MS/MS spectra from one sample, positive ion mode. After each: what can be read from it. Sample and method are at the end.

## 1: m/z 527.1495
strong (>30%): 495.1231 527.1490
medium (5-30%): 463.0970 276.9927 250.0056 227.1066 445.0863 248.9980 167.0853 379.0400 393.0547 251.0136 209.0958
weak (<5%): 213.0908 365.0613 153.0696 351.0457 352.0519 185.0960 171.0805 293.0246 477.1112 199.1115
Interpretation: Precursor loses CH4O to 495.1231. Formula candidates: C22H27N2O13+ (100% of fragment height). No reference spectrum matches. Eluted at 5.0 min.

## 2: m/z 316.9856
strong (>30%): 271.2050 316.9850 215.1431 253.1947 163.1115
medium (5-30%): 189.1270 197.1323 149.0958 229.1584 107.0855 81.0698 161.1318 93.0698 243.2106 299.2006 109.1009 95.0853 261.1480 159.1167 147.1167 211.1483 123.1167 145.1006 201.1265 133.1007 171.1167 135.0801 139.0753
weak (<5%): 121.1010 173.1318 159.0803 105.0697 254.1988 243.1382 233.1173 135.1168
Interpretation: By mass alone: 109.1009 C8H13+, 107.0855 C8H11+, 95.0853 C7H11+, 93.0698 C7H9+, 81.0698 C6H9+. Formula: undetermined. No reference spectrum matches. Eluted at 5.0 min.

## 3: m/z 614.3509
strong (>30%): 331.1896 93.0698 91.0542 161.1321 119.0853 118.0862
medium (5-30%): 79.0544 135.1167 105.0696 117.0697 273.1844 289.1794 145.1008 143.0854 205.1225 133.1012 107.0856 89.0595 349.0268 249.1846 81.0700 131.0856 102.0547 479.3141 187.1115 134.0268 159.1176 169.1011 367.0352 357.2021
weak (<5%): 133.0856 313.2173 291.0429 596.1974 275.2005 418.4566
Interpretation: By mass alone: 169.1011 C13H13+, 161.1321 C12H17+, 145.1008 C11H13+, 143.0854 C11H11+, 135.1167 C10H15+, 133.1012 C10H13+, 131.0856 C10H11+, 119.0853 C9H11+, 118.0862 C5H12NO2+, 117.0697 C9H9+, 107.0856 C8H11+, 105.0696 C8H9+, 102.0547 C4H8NO2+, 93.0698 C7H9+, 91.0542 C7H7+, 89.0595 C4H9O2+, 81.0700 C6H9+, 79.0544 C6H7+. Often a marker: 91.0542 (benzyl or tropylium); isomers are possible. Formula candidates: C31H52NO11+ (97% of fragment height). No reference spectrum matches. Eluted at 5.0 min.

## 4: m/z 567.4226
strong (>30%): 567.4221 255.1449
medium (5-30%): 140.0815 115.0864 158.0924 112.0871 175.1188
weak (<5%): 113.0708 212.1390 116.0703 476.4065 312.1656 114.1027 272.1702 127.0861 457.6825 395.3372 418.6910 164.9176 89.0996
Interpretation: By mass alone: 158.0924 C6H12N3O2+, 140.0815 C6H10N3O+, 116.0703 C5H10NO2+, 115.0864 C5H11N2O+, 113.0708 C5H9N2O+. Formula candidates: C29H55N6O5+ (87% of fragment height). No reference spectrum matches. Eluted at 5.1 min.

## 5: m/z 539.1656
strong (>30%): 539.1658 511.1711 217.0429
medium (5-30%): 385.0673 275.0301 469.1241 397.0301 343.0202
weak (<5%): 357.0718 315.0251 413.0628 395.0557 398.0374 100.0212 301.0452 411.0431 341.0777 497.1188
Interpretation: Precursor loses CO to 511.1711. Formula candidates: C27H27N2O10+ (90% of fragment height). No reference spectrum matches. Eluted at 5.1 min.

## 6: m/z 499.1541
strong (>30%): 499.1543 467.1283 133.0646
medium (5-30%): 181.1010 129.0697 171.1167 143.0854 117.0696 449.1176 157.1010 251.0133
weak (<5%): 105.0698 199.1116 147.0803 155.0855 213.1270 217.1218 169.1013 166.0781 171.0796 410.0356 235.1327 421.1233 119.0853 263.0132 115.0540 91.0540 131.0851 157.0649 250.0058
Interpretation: Precursor loses CH4O to 467.1283. Formula candidates: C33H23O5+ (98% of fragment height). If C33H23O5+: fragment formulas: 467.1283 C32H19O4+, 449.1176 C32H17O3+, 421.1233 C31H17O2+, 181.1010 C14H13+, 171.0796 C12H11O+, 169.1013 C13H13+, 155.0855 C12H11+, 147.0803 C10H11O+, 143.0854 C11H11+, 133.0646 C9H9O+, 129.0697 C10H9+, 119.0853 C9H11+, 117.0696 C9H9+, 115.0540 C9H7+, 105.0698 C8H9+. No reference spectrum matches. Eluted at 5.1 min.

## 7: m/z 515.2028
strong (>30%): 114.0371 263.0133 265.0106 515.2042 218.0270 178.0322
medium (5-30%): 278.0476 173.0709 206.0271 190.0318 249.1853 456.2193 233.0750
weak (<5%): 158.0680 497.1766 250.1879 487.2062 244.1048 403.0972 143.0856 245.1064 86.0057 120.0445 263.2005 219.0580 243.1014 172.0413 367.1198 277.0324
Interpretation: Formula candidates: C27H35N2O4S2+ (93% of fragment height). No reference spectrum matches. Eluted at 5.1 min.

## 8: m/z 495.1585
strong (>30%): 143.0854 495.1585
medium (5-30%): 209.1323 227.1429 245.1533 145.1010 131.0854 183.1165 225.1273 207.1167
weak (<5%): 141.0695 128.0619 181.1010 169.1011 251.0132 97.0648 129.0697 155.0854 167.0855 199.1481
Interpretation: Formula candidates: C34H23O4+ (100% of fragment height). If C34H23O4+: fragment formulas: 181.1010 C14H13+, 143.0854 C11H11+, 141.0695 C11H9+, 131.0854 C10H11+. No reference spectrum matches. Eluted at 5.1 min.

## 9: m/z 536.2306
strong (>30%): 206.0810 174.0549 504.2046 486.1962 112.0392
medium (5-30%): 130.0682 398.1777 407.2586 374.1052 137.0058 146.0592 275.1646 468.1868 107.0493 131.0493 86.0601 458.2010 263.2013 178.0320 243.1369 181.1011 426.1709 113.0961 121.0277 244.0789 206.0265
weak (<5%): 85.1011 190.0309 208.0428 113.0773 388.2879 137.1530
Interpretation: Precursor loses CH4O to 504.2046. Formula candidates: C27H38NO8S+ (92% of fragment height). If C27H38NO8S+: assigned ions: 504.2046 C26H34NO7S+, 486.1962 C26H32NO6S+, 458.2010 C25H32NO5S+, 398.1777 C23H28NO3S+, 374.1052 C19H20NO5S+, 275.1646 C17H23O3+, 263.2013 C17H27O2+, 244.0789 C14H14NOS+, 243.1369 C16H19O2+, 208.0428 C10H10NO2S+, 206.0810 C11H12NO3+, 206.0265 C10H8NO2S+, 181.1011 C14H13+, 178.0320 C9H8NOS+, 174.0549 C10H8NO2+, 146.0592 C9H8NO+, 137.0058 C7H5OS+, 131.0493 C9H7O+, 130.0682 C6H12NS+, 121.0277 C7H5O2+, 113.0961 C7H13O+, 112.0392 C5H6NO2+, 107.0493 C7H7O+, 86.0601 C4H8NO+, 85.1011 C6H13+. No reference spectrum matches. Eluted at 5.1 min.

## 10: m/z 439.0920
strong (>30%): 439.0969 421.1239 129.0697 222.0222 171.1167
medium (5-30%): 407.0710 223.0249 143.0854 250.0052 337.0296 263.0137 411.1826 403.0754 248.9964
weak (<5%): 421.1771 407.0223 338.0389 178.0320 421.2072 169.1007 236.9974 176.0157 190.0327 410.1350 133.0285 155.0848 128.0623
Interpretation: By mass alone: 171.1167 C13H15+, 143.0854 C11H11+, 129.0697 C10H9+. Formula: undetermined. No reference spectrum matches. Eluted at 5.1 min.

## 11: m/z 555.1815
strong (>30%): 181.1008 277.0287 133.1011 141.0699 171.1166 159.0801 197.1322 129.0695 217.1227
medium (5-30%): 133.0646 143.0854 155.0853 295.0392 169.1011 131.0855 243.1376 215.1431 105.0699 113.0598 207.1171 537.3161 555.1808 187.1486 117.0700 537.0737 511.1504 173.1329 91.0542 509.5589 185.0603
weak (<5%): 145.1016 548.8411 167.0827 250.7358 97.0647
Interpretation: By mass alone: 173.1329 C13H17+, 171.1166 C13H15+, 169.1011 C13H13+, 155.0853 C12H11+, 143.0854 C11H11+, 141.0699 C11H9+, 133.1011 C10H13+, 131.0855 C10H11+, 129.0695 C10H9+, 117.0700 C9H9+, 113.0598 C6H9O2+, 105.0699 C8H9+, 91.0542 C7H7+. Formula candidates: C36H27O6+ (100% of fragment height). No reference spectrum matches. Eluted at 5.2 min.

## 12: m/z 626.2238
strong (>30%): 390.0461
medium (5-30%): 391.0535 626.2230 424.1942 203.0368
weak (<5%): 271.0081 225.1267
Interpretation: Formula candidates: C32H36NO12+ (96% of fragment height). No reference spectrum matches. Eluted at 5.2 min.

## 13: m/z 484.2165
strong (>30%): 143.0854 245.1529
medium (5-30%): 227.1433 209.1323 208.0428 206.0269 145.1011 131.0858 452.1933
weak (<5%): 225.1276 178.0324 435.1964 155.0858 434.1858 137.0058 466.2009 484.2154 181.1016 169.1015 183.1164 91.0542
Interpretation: By mass alone: 145.1011 C11H13+, 143.0854 C11H11+, 131.0858 C10H11+. Formula candidates: C24H38NO5S2+ (91% of fragment height). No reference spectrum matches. Eluted at 5.2 min.

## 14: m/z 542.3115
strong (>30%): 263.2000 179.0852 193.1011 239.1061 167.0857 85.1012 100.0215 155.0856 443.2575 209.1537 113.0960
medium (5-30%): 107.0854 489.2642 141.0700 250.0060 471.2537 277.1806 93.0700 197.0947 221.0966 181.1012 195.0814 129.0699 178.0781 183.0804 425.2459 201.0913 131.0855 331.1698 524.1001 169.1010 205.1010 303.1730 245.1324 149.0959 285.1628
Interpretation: By mass alone: 169.1010 C13H13+, 155.0856 C12H11+, 149.0959 C10H13O+, 141.0700 C11H9+, 131.0855 C10H11+, 129.0699 C10H9+, 113.0960 C7H13O+, 107.0854 C8H11+, 93.0700 C7H9+, 85.1012 C6H13+. Formula: undetermined. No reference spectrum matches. Eluted at 5.2 min.

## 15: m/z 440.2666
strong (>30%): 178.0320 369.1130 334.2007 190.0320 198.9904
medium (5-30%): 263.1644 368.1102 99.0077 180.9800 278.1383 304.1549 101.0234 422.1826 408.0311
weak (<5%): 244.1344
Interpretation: Best ion formula, uncertain: C20H42NO7S+. This scan alone may not settle the call. Confidence 0.84. Eluted at 5.2 min.
Fragment ions: 99.0077 C4H3O3+; 101.0234 C4H5O3+; 178.0320 C9H8NOS+; 180.9800 C4H5O6S+; 190.0320 C10H8NOS+; 198.9904 C4H7O7S+

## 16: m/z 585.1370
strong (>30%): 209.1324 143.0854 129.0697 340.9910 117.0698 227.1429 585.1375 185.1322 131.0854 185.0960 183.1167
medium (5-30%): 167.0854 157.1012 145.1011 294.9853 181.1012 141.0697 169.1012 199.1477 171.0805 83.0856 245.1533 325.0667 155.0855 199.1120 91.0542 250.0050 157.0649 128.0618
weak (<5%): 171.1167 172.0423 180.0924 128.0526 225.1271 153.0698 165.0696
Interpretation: By mass alone: 169.1012 C13H13+, 157.1012 C12H13+, 155.0855 C12H11+, 145.1011 C11H13+, 143.0854 C11H11+, 141.0697 C11H9+, 131.0854 C10H11+, 129.0697 C10H9+, 117.0698 C9H9+, 91.0542 C7H7+, 83.0856 C6H11+. Formula candidates: C25H30O14P+ (100% of fragment height); C32H25O11+ (96% of fragment height). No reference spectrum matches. Eluted at 5.2 min.

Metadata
Species: Pseudomonas
Acquired on: Q Exactive
Fraction: 18
Dataset: Fractions Pseudomonas
Keywords: Bioactivity guided fractionation
MassIVE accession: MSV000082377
